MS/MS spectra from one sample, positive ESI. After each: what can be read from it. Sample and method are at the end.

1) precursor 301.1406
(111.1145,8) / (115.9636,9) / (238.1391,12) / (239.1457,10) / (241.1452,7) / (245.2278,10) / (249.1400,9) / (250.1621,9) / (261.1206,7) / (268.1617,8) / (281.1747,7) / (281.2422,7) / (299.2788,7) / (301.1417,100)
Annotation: Tentative composition C16H22NaO4+. This scan alone may not settle the call. Retention time: 8.1 min.

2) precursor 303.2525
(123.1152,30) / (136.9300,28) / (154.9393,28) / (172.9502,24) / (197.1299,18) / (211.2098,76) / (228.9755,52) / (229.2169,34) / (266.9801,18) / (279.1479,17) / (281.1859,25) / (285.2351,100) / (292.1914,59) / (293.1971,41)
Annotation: Tentative composition C17H35O4+. Some main peaks are unassigned, so the spectrum may be mixed. Retention time: 8.4 min.

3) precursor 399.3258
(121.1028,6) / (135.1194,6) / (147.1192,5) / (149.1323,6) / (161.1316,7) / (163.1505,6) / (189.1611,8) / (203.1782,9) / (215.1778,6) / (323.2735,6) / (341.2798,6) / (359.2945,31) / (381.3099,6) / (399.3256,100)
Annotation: Ion formula C27H43O2+; adduct and structure open. Retention time: 8.1 min.

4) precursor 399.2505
(85.0286,100) <C4H5O2+> / (101.0935,6) / (114.0368,5) / (127.0588,5) / (129.0830,5) / (143.0117,6) / (144.1019,9) / (145.1050,5) / (199.0709,35) / (239.2381,6) / (299.1613,54) <C12H28O6P+> / (300.1712,8) / (341.2715,15) / (399.2495,97) <precursor>
Annotation: [M+H]+ of C18H39O7P; best candidate, uncertain: Tri(butoxyethyl)phosphate, CCCCOCCOP(=O)(OCCOCCCC)OCCOCCCC. Class: Organic phosphoric acids and derivatives. Retention time: 7.9 min.
Chance of each structure for C18H39O7P [M+H]+: 73% Tri(butoxyethyl)phosphate, CCCCOCCOP(=O)(OCCOCCCC)OCCOCCCC; 27% not listed

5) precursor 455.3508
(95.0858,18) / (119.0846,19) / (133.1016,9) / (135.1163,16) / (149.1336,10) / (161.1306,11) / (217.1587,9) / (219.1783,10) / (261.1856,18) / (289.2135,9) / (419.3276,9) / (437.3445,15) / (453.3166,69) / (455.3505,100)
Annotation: Tentative composition C30H47O3+. This scan alone may not settle the call. Retention time: 7.9 min.

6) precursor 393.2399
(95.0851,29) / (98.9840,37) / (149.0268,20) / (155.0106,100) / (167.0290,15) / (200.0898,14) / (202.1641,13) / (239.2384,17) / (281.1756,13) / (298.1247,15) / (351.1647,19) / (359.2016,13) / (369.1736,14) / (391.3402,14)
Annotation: Tentative composition C19H38O6P+. Retention time: 8.3 min.

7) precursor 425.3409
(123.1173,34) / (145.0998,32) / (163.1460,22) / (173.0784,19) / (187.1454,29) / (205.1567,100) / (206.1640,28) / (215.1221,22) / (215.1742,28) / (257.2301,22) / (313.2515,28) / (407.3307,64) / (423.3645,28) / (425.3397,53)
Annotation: Ion formula C29H45O2+; adduct and structure open. Retention time: 8.1 min.

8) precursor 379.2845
(83.0840,5) / (95.0865,8) / (103.0453,4) / (123.0438,100) <C7H7O2+> / (149.0655,8) / (282.8102,4) / (302.2677,4) / (331.1922,4) / (337.2643,4) / (361.2733,79) <C23H37O3+> / (362.2774,16) / (363.2767,6) / (377.2828,5) / (379.2859,26) <precursor>
Annotation: C23H39O4+; most likely C23H38O4 as [M+H]+. No structure assigned. This scan alone may not settle the call. Retention time: 8.4 min.

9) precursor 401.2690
(93.0666,7) / (95.0838,11) / (109.1062,9) / (111.1147,6) / (135.1184,9) / (151.0745,100) <C9H11O2+> / (159.1158,6) <C12H15+> / (188.1283,6) / (191.1041,21) / (263.1533,6) / (349.3023,6) / (399.2533,8) / (399.3250,7) / (401.2719,29) <precursor>
Annotation: C25H37O4+; most likely C25H36O4 as [M+H]+. No structure assigned. This scan alone may not settle the call. Retention time: 8.3 min.
Chance of each structure for C25H36O4 [M+H]+: 31% 11'-carboxy-gamma-tocotrienol, CC(=CCCC1(C)CCc2cc(O)c(C)c(C)c2O1)CCC=C(C)CCC(=O)O; 69% not listed

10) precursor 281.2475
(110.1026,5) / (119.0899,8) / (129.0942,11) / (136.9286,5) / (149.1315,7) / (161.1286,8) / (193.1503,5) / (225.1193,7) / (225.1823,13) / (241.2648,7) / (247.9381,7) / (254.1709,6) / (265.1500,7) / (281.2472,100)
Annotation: Tentative composition C18H33O2+. Retention time: 8.3 min.

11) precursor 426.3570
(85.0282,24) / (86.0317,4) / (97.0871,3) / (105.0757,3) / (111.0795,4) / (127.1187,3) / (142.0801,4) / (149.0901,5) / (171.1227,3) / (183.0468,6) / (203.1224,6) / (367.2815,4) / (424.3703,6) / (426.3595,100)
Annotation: Ion formula C25H48NO4+; adduct and structure open. This scan alone may not settle the call. Retention time: 8.2 min.

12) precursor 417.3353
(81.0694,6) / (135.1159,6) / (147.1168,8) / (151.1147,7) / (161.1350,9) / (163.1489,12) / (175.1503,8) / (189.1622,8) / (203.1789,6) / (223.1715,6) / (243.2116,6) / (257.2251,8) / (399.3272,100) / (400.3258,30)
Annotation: Ion formula C27H45O3+; adduct and structure open. Retention time: 8.0 min.

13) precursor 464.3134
(142.0244,2) / (155.0098,3) <C3H8O5P+> / (173.0244,2) / (198.0535,2) / (292.2996,29) <C20H38N+> / (293.3019,6) / (310.3082,10) / (311.3140,2) / (313.2719,3) / (390.2747,3) / (421.2766,2) / (446.3039,5) <C23H45NO5P+> / (447.3062,1) / (464.3136,100) <precursor>
Annotation: A weak lead: LPE O-18:2, C23H46NO6P, [M+H]+. This scan alone may not settle the call. Retention time: 7.9 min.

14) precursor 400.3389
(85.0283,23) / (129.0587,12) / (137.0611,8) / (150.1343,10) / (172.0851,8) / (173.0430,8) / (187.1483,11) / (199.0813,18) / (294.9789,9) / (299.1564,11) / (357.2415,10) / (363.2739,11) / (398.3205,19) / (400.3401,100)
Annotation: Fragments with one fitting formula: 85.0283 C4H5O2+. Retention time: 8.0 min.

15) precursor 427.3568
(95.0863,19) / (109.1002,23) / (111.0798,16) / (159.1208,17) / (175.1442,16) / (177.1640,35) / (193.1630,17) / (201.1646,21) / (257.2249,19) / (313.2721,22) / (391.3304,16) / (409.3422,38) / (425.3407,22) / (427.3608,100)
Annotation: Fragments with one fitting formula: 111.0798 C7H11O+. Retention time: 8.3 min.

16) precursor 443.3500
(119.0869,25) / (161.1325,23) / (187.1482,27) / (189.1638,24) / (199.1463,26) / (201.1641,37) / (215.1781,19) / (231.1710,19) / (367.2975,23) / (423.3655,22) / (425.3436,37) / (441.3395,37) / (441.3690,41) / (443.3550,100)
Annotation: Fragments with one fitting formula: 161.1325 C12H17+. Retention time: 8.1 min.

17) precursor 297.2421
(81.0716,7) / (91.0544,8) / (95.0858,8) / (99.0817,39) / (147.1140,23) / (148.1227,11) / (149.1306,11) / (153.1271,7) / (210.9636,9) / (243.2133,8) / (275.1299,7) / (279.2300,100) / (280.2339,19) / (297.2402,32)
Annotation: Ion formula C18H33O3+; adduct and structure open. This scan alone may not settle the call. Retention time: 8.2 min.

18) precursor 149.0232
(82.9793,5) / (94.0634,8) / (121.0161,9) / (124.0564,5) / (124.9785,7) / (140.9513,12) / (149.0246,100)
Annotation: Tentative composition C8H5O3+. Retention time: 8.2 min.

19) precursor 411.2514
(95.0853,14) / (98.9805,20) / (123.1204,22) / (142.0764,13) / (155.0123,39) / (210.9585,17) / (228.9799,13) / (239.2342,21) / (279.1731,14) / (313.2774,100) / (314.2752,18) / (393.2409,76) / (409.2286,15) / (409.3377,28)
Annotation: Tentative composition C19H40O7P+. Some main peaks are unassigned, so the spectrum may be mixed. Retention time: 8.4 min.

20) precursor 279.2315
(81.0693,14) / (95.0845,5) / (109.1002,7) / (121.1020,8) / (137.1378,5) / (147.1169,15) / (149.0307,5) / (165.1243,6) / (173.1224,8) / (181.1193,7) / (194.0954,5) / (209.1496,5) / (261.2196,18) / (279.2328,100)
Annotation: Ion formula C18H31O2+; adduct and structure open. Retention time: 8.3 min.

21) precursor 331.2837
(85.0986,20) / (95.0856,23) <C7H11+> / (123.1186,23) / (149.0585,18) / (167.1048,12) / (239.2371,94) <C16H31O+> / (247.1785,11) / (257.1560,12) / (257.2466,15) <C16H33O2+> / (300.1743,12) / (307.1784,19) / (313.2734,100) <C19H37O3+> / (314.2823,12) / (331.2788,13)
Annotation: A weak lead: MG 16:0, C19H38O4, [M+H]+. Retention time: 8.2 min.

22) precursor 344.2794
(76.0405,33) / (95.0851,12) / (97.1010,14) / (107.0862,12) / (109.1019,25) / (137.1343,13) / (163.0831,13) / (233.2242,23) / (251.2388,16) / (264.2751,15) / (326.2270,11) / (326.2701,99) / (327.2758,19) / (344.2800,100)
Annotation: Ion formula C19H38NO4+; adduct and structure open. Retention time: 8.2 min.

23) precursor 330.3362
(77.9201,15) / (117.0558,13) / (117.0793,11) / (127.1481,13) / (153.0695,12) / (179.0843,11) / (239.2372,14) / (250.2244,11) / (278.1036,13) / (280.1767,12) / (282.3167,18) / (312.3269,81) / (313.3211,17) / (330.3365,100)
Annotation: Ion formula C20H44NO2+; adduct and structure open. Retention time: 8.0 min.

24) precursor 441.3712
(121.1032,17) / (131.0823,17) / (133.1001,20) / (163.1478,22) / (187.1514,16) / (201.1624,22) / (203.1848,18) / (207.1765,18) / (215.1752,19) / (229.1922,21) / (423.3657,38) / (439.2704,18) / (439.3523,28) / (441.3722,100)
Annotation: Ion formula C30H49O2+; adduct and structure open. This scan alone may not settle the call. Retention time: 8.0 min.

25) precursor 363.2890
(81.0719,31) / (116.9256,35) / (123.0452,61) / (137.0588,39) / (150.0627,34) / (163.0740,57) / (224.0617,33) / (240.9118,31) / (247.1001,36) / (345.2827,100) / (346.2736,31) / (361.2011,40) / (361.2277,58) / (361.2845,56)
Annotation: Tentative composition C23H39O3+. Possibly formed in the source. Retention time: 8.4 min.

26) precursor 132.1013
(86.0962,100) <C5H12N+> / (108.9094,9) / (109.0171,14) / (113.9681,15) / (132.1005,68) <precursor>
Annotation: C6H14NO2+; most likely C6H13NO2 as [M+H]+. No structure assigned. Class: Carboxylic acids and derivatives. Retention time: 8.2 min.
Chance of each structure for C6H13NO2 [M+H]+: 11% Isoleucine, CCC(C)C(N)C(=O)O; 89% not listed

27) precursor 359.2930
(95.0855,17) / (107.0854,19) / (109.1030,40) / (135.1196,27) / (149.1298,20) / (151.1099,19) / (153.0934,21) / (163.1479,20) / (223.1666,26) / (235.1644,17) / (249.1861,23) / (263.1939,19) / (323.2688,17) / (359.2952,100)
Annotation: Tentative composition C24H39O2+. This scan alone may not settle the call. Retention time: 8.1 min.

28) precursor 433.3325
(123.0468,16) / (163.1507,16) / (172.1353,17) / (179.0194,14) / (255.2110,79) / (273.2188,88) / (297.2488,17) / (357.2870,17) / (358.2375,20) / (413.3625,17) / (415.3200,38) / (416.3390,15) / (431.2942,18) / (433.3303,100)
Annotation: Ion formula C27H45O4+; adduct and structure open. This scan alone may not settle the call. Retention time: 8.2 min.

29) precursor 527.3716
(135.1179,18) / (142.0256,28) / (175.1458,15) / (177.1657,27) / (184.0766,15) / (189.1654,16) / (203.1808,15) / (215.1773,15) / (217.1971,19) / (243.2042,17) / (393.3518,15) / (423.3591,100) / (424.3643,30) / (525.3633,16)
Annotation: Tentative composition C33H51O5+. This scan alone may not settle the call. Some main peaks are unassigned, so the spectrum may be mixed. Retention time: 8.0 min.

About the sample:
Source: Mus musculus
Acquired on: maXis
Study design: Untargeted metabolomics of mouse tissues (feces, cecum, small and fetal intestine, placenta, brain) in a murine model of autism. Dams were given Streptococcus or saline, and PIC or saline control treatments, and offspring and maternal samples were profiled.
Title: CalTech murine model autism study
